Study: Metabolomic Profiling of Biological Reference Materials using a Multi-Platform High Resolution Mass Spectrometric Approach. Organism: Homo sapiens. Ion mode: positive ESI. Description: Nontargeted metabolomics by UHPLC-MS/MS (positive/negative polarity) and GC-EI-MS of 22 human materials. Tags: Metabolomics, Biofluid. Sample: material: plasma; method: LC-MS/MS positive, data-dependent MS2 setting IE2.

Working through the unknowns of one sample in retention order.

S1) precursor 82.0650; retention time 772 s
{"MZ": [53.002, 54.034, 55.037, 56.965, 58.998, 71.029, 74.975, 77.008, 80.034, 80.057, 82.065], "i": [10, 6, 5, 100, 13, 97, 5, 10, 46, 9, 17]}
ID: The ion is C5H8N+. Possibly formed in the source. Much of the strong signal is not assigned to this ion.

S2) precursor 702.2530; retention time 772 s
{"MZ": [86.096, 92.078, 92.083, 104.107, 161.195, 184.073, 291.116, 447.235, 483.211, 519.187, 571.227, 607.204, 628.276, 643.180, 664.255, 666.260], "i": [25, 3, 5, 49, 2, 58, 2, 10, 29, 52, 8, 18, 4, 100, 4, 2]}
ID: Losses from the precursor: C3H9N to 643.180. Fragments with one fitting formula: 104.107 C5H14NO+, 86.096 C5H12N+. Commonly read as 104.107 (choline), though other structures fit.

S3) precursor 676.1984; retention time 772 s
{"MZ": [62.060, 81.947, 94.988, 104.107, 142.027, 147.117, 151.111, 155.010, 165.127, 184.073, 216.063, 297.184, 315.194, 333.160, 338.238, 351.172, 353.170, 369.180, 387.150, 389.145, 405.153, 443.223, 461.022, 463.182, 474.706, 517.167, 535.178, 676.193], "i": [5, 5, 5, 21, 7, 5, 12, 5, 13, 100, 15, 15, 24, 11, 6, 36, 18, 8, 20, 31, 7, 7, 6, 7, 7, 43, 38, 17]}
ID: Fragments with one fitting formula: 165.127 C11H17O+, 151.111 C10H15O+, 147.117 C11H15+, 104.107 C5H14NO+, 62.060 C2H8NO+. Commonly read as 104.107 (choline), though other structures fit.

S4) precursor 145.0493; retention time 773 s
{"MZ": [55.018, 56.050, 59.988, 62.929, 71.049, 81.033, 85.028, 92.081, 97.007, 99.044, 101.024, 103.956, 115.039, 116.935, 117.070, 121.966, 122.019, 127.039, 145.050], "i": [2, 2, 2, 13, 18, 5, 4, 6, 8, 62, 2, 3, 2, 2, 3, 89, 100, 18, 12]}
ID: The ion is C6H9O4+. Much of the strong signal is not assigned to this ion.

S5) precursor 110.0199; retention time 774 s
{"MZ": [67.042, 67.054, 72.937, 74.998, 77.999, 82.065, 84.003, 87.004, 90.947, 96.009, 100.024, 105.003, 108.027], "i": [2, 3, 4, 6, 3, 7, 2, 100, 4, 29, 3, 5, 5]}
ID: Likely magnesium adduct ion: MgC2H4N3O+. Confidence 0.92.

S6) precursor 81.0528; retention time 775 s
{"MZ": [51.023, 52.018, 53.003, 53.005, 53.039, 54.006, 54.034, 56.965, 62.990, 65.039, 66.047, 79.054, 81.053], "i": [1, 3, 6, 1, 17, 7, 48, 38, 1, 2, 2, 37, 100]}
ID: No annotation.

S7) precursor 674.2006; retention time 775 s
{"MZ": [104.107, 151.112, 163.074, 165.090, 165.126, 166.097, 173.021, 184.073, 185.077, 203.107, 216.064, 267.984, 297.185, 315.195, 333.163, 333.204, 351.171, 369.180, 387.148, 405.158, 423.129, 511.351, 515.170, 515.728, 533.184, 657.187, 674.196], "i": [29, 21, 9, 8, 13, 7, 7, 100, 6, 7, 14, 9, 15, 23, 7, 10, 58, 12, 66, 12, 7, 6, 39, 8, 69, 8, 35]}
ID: Losses from the precursor: C2H8NO4P to 533.184. Fragments with one fitting formula: 166.097 C8H12N3O+, 151.112 C10H15O+, 104.107 C5H14NO+. Commonly read as 104.107 (choline), though other structures fit.

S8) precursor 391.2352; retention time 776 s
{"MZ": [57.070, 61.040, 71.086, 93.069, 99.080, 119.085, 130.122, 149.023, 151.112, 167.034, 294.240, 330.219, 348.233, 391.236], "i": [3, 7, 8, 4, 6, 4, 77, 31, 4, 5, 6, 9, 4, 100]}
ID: Fragments with one fitting formula: 151.112 C10H15O+, 130.122 C7H16NO+, 99.080 C6H11O+, 93.069 C7H9+, 71.086 C5H11+.

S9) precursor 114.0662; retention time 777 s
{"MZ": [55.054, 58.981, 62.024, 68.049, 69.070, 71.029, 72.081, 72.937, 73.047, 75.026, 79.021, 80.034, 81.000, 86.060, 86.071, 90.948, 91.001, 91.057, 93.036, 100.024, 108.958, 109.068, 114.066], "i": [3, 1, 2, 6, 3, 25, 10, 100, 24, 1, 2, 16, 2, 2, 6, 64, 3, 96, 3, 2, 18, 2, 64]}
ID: Tentative composition C4H8N3O+. The call may need more than this one scan. Much of the strong signal is not assigned to this ion.

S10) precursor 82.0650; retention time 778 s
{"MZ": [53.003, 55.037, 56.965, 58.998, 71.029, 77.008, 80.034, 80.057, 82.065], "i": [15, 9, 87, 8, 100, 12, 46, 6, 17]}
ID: Tentative composition C5H8N+. Possibly formed in the source. Much of the strong signal is not assigned to this ion.

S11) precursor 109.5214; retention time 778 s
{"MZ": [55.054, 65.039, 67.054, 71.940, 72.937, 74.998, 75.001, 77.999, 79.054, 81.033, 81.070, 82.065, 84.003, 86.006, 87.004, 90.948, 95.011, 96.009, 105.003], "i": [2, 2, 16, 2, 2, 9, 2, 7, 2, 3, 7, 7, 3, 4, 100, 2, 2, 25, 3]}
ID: Not annotated.

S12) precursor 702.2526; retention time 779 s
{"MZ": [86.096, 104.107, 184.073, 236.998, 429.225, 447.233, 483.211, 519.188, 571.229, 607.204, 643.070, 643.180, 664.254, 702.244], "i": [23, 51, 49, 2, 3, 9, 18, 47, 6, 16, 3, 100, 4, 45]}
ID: Losses from the precursor: C3H9N to 643.180. Fragments with one fitting formula: 104.107 C5H14NO+, 86.096 C5H12N+. Commonly read as 104.107 (choline), though other structures fit.

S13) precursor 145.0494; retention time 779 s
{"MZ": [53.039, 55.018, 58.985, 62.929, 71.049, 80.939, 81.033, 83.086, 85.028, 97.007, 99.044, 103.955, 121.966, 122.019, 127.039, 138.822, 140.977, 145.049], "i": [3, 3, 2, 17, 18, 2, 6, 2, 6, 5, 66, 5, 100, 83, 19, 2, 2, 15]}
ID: The ion is C6H9O4+. Much of the strong signal is not assigned to this ion.

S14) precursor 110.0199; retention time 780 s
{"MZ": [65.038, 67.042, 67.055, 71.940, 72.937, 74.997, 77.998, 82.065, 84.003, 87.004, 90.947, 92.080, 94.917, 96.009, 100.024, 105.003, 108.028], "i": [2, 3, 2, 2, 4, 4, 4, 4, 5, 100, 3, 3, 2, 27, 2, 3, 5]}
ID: Likely magnesium adduct ion: MgC2H4N3O+. Confidence 0.92.

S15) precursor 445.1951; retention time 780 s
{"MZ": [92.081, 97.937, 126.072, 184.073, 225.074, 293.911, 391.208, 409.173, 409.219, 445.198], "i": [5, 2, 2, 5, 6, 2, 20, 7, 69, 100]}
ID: Tentative composition C20H35ClNaO7+. Confidence 0.67.
Annotated peaks: 409.219: C20H34NaO7+ | 445.198: C20H35ClNaO7+ (precursor)

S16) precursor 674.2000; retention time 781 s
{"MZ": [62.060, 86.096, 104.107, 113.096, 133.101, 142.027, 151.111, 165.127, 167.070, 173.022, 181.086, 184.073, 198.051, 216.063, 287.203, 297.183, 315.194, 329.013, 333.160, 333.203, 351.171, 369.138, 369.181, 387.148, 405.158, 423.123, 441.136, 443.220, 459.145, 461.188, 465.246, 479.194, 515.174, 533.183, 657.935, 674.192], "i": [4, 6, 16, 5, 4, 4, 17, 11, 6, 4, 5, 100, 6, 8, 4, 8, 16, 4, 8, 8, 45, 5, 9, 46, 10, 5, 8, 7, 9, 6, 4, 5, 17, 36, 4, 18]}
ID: Losses from the precursor: C2H8NO4P to 533.183. Fragments with one fitting formula: 165.127 C11H17O+, 151.111 C10H15O+, 113.096 C7H13O+, 104.107 C5H14NO+, 86.096 C5H12N+. Commonly read as 104.107 (choline), though other structures fit.
